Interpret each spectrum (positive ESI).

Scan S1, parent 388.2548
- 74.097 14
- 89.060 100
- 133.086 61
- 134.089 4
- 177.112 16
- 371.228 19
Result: Likely Octaethylene glycol, OCCOCCOCCOCCOCCOCCOCCOCCO (C16H34O9, [M+NH4]+). Class: Organooxygen compounds. tR 4 s.
Structure candidates for C16H34O9 [M+NH4]+, most likely first: Octaethylene glycol, OCCOCCOCCOCCOCCOCCOCCOCCO (89%); not listed (11%)
Peaks: 371.228 C16H35O9+; 177.112 C8H17O4+; 133.086 C6H13O3+; 89.060 C4H9O2+

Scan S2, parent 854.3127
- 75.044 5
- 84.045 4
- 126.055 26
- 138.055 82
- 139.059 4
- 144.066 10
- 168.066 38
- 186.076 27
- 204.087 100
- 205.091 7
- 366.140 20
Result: C32H56NO25+; most likely C32H55NO25 as [M+H]+. No structure assigned. Class: Organooxygen compounds. tR 26 s.
Structure candidates for C32H55NO25 [M+H]+, most likely first: CC(=O)NC1C(OC2C(O)C(CO)OC(OC3C(CO)OC(O)C(O)C3O)C2O)OC(CO)C(OC2OC(C)C(O)C(O)C2O)C1OC1OC(CO)C(O)C(O)C1O (5%); Glycan LNFP III, CC(=O)NC1C(OC2C(O)C(CO)OC(OC3C(CO)OC(O)C(O)C3O)C2O)OC(CO)C(OC2OC(CO)C(O)C(O)C2O)C1OC1OC(C)C(O)C(O)C1O (5%); CC(=O)NC1C(OC2C(CO)OC(OC3C(CO)OC(O)C(O)C3O)C(O)C2O)OC(CO)C(OC2OC(CO)C(O)C(O)C2O)C1OC1OC(C)C(O)C(O)C1O (4%); Lacto-N-fucopentaose-2, CC(=O)NC1C(OC2C(O)C(CO)OC(OC(C(O)CO)C(O)C(O)C=O)C2O)OC(CO)C(OC2OC(C)C(O)C(O)C2O)C1OC1OC(CO)C(O)C(O)C1O (4%); not listed (82%)
Peaks: 366.140 C14H24NO10+; 204.087 C8H14NO5+; 186.076 C8H12NO4+; 168.066 C8H10NO3+; 144.066 C6H10NO3+; 138.055 C7H8NO2+; 126.055 C6H8NO2+; 84.045 C4H6NO+; 75.044 C3H7O2+

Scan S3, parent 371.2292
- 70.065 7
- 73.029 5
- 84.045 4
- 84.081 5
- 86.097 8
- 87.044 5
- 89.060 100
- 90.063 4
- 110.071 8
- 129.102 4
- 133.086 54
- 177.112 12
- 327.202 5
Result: Likely Octaethylene glycol, OCCOCCOCCOCCOCCOCCOCCOCCO (C16H34O9, [M+H]+). Class: Organooxygen compounds. tR 27 s.
Structure candidates for C16H34O9 [M+H]+, most likely first: Octaethylene glycol, OCCOCCOCCOCCOCCOCCOCCOCCO (89%); not listed (11%)
Peaks: 327.202 C14H31O8+; 177.112 C8H17O4+; 133.086 C6H13O3+; 89.060 C4H9O2+; 87.044 C4H7O2+; 73.029 C3H5O2+

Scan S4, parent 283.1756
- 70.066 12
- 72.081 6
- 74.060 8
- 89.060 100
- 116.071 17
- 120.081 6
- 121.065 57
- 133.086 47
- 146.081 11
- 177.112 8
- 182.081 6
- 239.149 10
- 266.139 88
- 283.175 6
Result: Fragments with one fitting formula: 146.081 C6H12NO3+, 120.081 C8H10N+, 116.071 C5H10NO2+, 89.060 C4H9O2+, 74.060 C3H8NO+, 72.081 C4H10N+, 70.066 C4H8N+. Possible markers: 89.060 (polyethylene glycol unit). Formula candidates: C13H23N4O3+ 0.18. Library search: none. tR 33 s.

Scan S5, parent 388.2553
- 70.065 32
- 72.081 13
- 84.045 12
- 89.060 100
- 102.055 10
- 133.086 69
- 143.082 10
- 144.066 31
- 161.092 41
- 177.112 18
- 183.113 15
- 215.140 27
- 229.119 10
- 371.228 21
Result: The ion is C16H38NO9+. This scan alone may not settle the call. tR 40 s.
Peaks: 371.228 C16H35O9+; 177.112 C8H17O4+; 133.086 C6H13O3+; 89.060 C4H9O2+

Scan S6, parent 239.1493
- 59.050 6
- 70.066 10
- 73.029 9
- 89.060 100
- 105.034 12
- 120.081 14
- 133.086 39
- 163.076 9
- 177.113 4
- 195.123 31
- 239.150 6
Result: Fragments with one fitting formula: 120.081 C8H10N+, 89.060 C4H9O2+, 70.066 C4H8N+, 59.050 C3H7O+. Possible markers: 89.060 (polyethylene glycol unit). No formula scored well. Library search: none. tR 41 s.

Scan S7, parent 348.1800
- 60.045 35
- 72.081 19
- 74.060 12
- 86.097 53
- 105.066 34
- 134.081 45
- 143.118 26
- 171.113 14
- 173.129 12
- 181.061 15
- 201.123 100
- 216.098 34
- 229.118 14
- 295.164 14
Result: Fragments with one fitting formula: 134.081 C5H12NO3+, 86.097 C5H12N+, 74.060 C3H8NO+, 72.081 C4H10N+, 60.045 C2H6NO+. Possible markers: 86.097 (leucine or isoleucine immonium). No formula scored well. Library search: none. tR 43 s.

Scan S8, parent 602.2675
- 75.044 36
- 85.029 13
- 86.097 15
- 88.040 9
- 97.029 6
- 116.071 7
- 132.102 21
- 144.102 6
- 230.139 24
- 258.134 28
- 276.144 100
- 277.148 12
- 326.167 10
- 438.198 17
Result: C24H44NO16+; most likely C24H43NO16 as [M+H]+. No structure assigned. tR 44 s.
Peaks: 438.198 C18H32NO11+; 276.144 C12H22NO6+; 258.134 C12H20NO5+; 230.139 C11H20NO4+; 144.102 C7H14NO2+; 132.102 C6H14NO2+; 116.071 C5H10NO2+; 97.029 C5H5O2+; 88.040 C3H6NO2+; 86.097 C5H12N+; 85.029 C4H5O2+; 75.044 C3H7O2+

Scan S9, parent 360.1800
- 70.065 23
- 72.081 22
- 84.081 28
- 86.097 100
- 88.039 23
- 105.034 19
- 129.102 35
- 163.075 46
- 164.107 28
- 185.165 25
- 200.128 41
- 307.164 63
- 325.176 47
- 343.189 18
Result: Best ion formula, uncertain: C20H26NO5+. This scan alone may not settle the call. tR 44 s.
Peaks: 200.128 C10H18NO3+; 164.107 C10H14NO+; 163.075 C10H11O2+; 105.034 C7H5O+

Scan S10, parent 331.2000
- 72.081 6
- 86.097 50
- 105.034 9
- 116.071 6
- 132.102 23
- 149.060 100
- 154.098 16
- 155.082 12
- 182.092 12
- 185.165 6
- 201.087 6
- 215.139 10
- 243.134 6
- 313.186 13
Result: Fragments with one fitting formula: 116.071 C5H10NO2+, 86.097 C5H12N+, 72.081 C4H10N+. Possible markers: 86.097 (leucine or isoleucine immonium). No formula scored well. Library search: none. tR 47 s.

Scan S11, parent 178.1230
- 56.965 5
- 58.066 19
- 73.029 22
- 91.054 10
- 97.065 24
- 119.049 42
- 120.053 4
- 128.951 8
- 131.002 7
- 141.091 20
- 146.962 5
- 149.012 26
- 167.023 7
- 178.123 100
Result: C11H16NO+; most likely C11H16NO as [M]+. No structure assigned. tR 50 s.

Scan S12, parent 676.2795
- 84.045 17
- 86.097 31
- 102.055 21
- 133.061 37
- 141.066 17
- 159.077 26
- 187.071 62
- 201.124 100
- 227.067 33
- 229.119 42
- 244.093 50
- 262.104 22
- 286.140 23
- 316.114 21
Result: Fragments with one fitting formula: 102.055 C4H8NO2+, 86.097 C5H12N+, 84.045 C4H6NO+. Possible markers: 86.097 (leucine or isoleucine immonium), 84.045 (glutamate or glutamine fragment). No formula scored well. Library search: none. tR 52 s.

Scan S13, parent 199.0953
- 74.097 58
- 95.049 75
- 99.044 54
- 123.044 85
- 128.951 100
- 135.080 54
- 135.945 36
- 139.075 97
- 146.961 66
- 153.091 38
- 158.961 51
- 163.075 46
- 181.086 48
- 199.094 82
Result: Losses from the precursor: H2O to 181.086, 2 H2O to 163.075, C2H4O2 to 139.075, CH2O2 + H2O to 135.080. No formula scored well. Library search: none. tR 52 s.

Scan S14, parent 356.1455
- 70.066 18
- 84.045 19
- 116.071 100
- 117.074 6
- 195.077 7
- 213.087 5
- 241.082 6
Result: C15H22N3O7+; most likely C15H21N3O7 as [M+H]+. No structure assigned. tR 53 s.
Structure candidates, most likely first: Glu-Glu-Pro, NC(CCC(=O)O)C(=O)NC(CCC(=O)O)C(=O)N1CCCC1C(=O)O as [M+H-H2O]+ (18%); O=C(O)CCC(NC(=O)C1CCC(=O)N1)C(=O)N1CCCC1C(=O)O as [M+H]+ (in silico) (13%); not listed (69%)
Peaks: 241.082 C10H13N2O5+; 213.087 C9H13N2O4+; 195.077 C9H11N2O3+; 116.071 C5H10NO2+; 84.045 C4H6NO+; 70.066 C4H8N+

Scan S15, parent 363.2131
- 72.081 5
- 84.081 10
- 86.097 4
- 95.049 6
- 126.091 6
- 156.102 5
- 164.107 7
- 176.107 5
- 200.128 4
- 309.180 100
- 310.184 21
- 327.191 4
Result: Losses from the precursor: 3 H2O to 309.180. Formula candidates: C16H31N2O7+ 0.83. If right, neutral C16H30N2O7, [M+H]+. Under C16H31N2O7+: main product ions: 327.191 C16H27N2O5+, 309.180 C16H25N2O4+, 200.128 C10H18NO3+, 176.107 C11H14NO+, 164.107 C10H14NO+, 156.102 C8H14NO2+, 126.091 C7H12NO+, 95.049 C6H7O+, 86.097 C5H12N+, 84.081 C5H10N+, 72.081 C4H10N+. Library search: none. tR 54 s.

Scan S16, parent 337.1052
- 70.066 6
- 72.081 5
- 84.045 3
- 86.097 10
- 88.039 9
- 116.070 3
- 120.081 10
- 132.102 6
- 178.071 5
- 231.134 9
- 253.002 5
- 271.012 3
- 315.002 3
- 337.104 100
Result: Fragments with one fitting formula: 120.081 C8H10N+, 116.070 C5H10NO2+, 88.039 C3H6NO2+, 86.097 C5H12N+, 84.045 C4H6NO+, 72.081 C4H10N+, 70.066 C4H8N+. Possible markers: 120.081 (phenylalanine immonium), 86.097 (leucine or isoleucine immonium), 84.045 (glutamate or glutamine fragment). No formula scored well. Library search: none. tR 54 s.

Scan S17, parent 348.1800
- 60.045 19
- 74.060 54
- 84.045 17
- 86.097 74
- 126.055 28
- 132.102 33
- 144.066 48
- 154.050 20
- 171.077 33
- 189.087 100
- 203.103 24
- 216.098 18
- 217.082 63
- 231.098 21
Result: Best ion formula, uncertain: C19H26NO5+. This scan alone may not settle the call. tR 55 s.
Peaks: 154.050 C7H8NO3+; 144.066 C6H10NO3+; 132.102 C6H14NO2+; 126.055 C6H8NO2+; 86.097 C5H12N+; 84.045 C4H6NO+; 74.060 C3H8NO+; 60.045 C2H6NO+

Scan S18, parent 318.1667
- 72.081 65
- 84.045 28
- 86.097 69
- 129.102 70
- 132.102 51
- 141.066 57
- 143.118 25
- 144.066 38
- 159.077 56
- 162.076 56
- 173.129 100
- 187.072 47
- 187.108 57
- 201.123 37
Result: Fragments with one fitting formula: 144.066 C6H10NO3+, 86.097 C5H12N+, 84.045 C4H6NO+, 72.081 C4H10N+. Possible markers: 86.097 (leucine or isoleucine immonium), 84.045 (glutamate or glutamine fragment). Formula candidates: C13H24N3O6+ 0.15. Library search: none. tR 55 s.

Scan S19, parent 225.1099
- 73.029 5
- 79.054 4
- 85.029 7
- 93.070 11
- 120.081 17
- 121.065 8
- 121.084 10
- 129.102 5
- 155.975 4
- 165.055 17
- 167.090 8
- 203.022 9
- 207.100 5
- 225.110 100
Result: Losses from the precursor: H2O to 207.100. Fragments with one fitting formula: 120.081 C8H10N+, 85.029 C4H5O2+, 73.029 C3H5O2+. Possible markers: 120.081 (phenylalanine immonium). No formula scored well. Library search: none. tR 56 s.

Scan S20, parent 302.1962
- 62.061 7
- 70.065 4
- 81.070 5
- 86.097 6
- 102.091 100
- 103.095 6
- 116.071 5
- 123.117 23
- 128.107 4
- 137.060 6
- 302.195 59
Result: [M+H]+ of C15H27NO5; best candidate, uncertain: CC1(C)CC(OC(=O)CCC(=O)O)CC(C)(C)N1CCO. tR 57 s.
Structure candidates for C15H27NO5 [M+H]+, most likely first: CC1(C)CC(OC(=O)CCC(=O)O)CC(C)(C)N1CCO (63%); CC1(C)CC(O)CC(C)(C)N1CCOC(=O)CCC(=O)O (5%); CCON1C(C)(C)CC(OC(=O)CCC(=O)O)CC1(C)C (4%); CC(O)N1C(C)(C)CC(OC(=O)CCC(=O)O)CC1(C)C (3%); not listed (25%)
Peaks: 302.195 precursor; 137.060 C8H9O2+; 128.107 C7H14NO+; 123.117 C9H15+; 116.071 C5H10NO2+; 102.091 C5H12NO+; 86.097 C5H12N+; 81.070 C6H9+; 70.065 C4H8N+; 62.061 C2H8NO+

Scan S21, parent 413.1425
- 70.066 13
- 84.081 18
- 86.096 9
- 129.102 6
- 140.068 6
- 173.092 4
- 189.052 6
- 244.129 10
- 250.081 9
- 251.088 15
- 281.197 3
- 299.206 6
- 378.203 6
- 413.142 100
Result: Losses from the precursor: C6H10O5 to 251.088. Fragments with one fitting formula: 86.096 C5H12N+, 84.081 C5H10N+, 70.066 C4H8N+. Possible markers: 86.096 (leucine or isoleucine immonium), 84.081 (lysine or pipecolate immonium), 70.066 (proline immonium). No formula scored well. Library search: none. tR 61 s.

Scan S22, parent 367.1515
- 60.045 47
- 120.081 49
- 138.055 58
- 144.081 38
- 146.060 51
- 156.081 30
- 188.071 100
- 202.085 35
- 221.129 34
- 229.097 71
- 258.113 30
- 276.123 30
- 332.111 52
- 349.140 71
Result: [M+H]+ of C17H22N2O7; probably 1-beta-D-Glucopyranosyl-L-tryptophan, NC(Cc1cn(C2OC(CO)C(O)C(O)C2O)c2ccccc12)C(=O)O or a near isomer. tR 63 s.
Structure candidates for C17H22N2O7 [M+H]+, most likely first: Tryptophan 2-C-mannoside, NC(Cc1c(C2OC(CO)C(O)C(O)C2O)[nH]c2ccccc12)C(=O)O (30%); 1-beta-D-Glucopyranosyl-L-tryptophan, NC(Cc1cn(C2OC(CO)C(O)C(O)C2O)c2ccccc12)C(=O)O (22%); O=C(O)C1Cc2c([nH]c3ccccc23)C(C(O)C(O)C(O)C(O)CO)N1 (3%); not listed (45%)
Peaks: 349.140 C17H21N2O6+; 332.111 C17H18NO6+; 276.123 C15H18NO4+; 258.113 C15H16NO3+; 229.097 C13H13N2O2+; 221.129 C12H17N2O2+; 202.085 C12H12NO2+; 188.071 C11H10NO2+; 156.081 C11H10N+; 146.060 C9H8NO+; 144.081 C10H10N+; 138.055 C7H8NO2+; 120.081 C8H10N+; 60.045 C2H6NO+

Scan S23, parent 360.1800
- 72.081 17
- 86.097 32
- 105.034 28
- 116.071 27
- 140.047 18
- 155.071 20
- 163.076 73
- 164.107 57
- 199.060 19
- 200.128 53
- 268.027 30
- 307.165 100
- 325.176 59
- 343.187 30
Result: Best ion formula, uncertain: C20H26NO5+. This scan alone may not settle the call. tR 67 s.
Structure candidates for C20H22O5 [M+NH4]+, most likely first: Di(propylene glycol) dibenzoate, CC(COCC(C)OC(=O)c1ccccc1)OC(=O)c1ccccc1 (16%); not listed (84%)
Peaks: 200.128 C10H18NO3+; 199.060 C9H11O5+; 164.107 C10H14NO+; 163.076 C10H11O2+; 155.071 C8H11O3+; 140.047 C7H8O3+•; 116.071 C5H10NO2+; 105.034 C7H5O+; 86.097 C5H12N+; 72.081 C4H10N+

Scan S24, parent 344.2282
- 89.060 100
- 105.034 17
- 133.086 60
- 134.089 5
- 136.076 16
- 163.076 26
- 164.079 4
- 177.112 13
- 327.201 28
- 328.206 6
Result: Likely heptaethylene glycol, OCCOCCOCCOCCOCCOCCOCCO (C14H30O8, [M+NH4]+). tR 70 s.
Structure candidates for C14H30O8 [M+NH4]+, most likely first: heptaethylene glycol, OCCOCCOCCOCCOCCOCCOCCO (86%); not listed (14%)
Peaks: 327.201 C14H31O8+; 177.112 C8H17O4+; 163.076 C10H11O2+; 133.086 C6H13O3+; 105.034 C7H5O+; 89.060 C4H9O2+

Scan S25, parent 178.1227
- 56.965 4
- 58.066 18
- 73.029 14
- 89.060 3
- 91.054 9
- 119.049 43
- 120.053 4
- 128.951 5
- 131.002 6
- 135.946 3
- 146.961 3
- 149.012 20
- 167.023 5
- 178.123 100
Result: Tentatively trimethyl(phenacyl)azanium, C[N+](C)(C)CC(=O)c1ccccc1 or a related isomer (C11H16NO, [M]+). tR 70 s.
Structure candidates for C11H16NO [M]+, most likely first: trimethyl(phenacyl)azanium, C[N+](C)(C)CC(=O)c1ccccc1 (25%); not listed (75%)
Peaks: 178.123 precursor; 119.049 C8H7O+; 91.054 C7H7+; 58.066 C3H8N+

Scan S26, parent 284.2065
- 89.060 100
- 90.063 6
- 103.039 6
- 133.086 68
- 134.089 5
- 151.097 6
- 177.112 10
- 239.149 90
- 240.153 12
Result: [M+NH4]+ of C12H26O6; best candidate, uncertain: 3,6,9,12,15-Pentaoxaheptadecan-1-ol, CCOCCOCCOCCOCCOCCO. tR 72 s.
Structure candidates for C12H26O6 [M+NH4]+, most likely first: 3,6,9,12,15-Pentaoxaheptadecan-1-ol, CCOCCOCCOCCOCCOCCO (55%); not listed (45%)
Peaks: 239.149 C10H23O6+; 151.097 C6H15O4+; 133.086 C6H13O3+; 103.039 C4H7O3+; 89.060 C4H9O2+

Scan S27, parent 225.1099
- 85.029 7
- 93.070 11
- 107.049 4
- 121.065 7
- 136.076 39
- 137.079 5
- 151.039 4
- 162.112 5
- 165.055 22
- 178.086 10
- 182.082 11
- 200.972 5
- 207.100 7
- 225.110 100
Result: The ion is C10H18NaO4+. This scan alone may not settle the call. tR 72 s.

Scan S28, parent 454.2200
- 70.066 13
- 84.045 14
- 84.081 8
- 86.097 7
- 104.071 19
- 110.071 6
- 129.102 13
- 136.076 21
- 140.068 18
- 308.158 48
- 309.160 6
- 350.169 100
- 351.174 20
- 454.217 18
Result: Fragments with one fitting formula: 104.071 C4H10NO2+, 86.097 C5H12N+, 84.081 C5H10N+, 84.045 C4H6NO+, 70.066 C4H8N+. No formula scored well. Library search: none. tR 73 s.

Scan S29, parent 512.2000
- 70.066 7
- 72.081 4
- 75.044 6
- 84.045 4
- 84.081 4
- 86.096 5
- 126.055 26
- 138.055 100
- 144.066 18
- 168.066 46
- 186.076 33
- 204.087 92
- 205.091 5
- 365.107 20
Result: Tentatively globo-H, CC(=O)NC1C(O)OC(CO)C(O)C1OC1OC(CO)C(O)C(O)C1OC1OC(C)C(O)C(O)C1O or a related isomer (C20H35NO15, [M+H-H2O]+). Class: Organooxygen compounds. tR 74 s.
Structure candidates for C20H35NO15 [M+H-H2O]+, most likely first: globo-H, CC(=O)NC1C(O)OC(CO)C(O)C1OC1OC(CO)C(O)C(O)C1OC1OC(C)C(O)C(O)C1O (16%); Glycan Le-X Trisaccharide, CC(=O)NC1C(O)OC(CO)C(OC2OC(CO)C(O)C(O)C2O)C1OC1OC(C)C(O)C(O)C1O (8%); Glycan Le-A Trisaccharide, CC(=O)NC1C(O)OC(CO)C(OC2OC(C)C(O)C(O)C2O)C1OC1OC(CO)C(O)C(O)C1O (6%); not listed (70%)
Peaks: 365.107 C14H21O11+; 204.087 C8H14NO5+; 186.076 C8H12NO4+; 168.066 C8H10NO3+; 144.066 C6H10NO3+; 138.055 C7H8NO2+; 126.055 C6H8NO2+; 86.096 C5H12N+; 84.081 C5H10N+; 84.045 C4H6NO+; 75.044 C3H7O2+; 72.081 C4H10N+; 70.066 C4H8N+

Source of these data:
Organism or sample type: Homo sapiens
MS platform: Q Exactive
Method: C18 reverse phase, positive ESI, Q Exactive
Time: day 8
Material: feces
Extract: ethanol-water (9:1)
Keywords: SEED, untargeted metabolomics, fecal
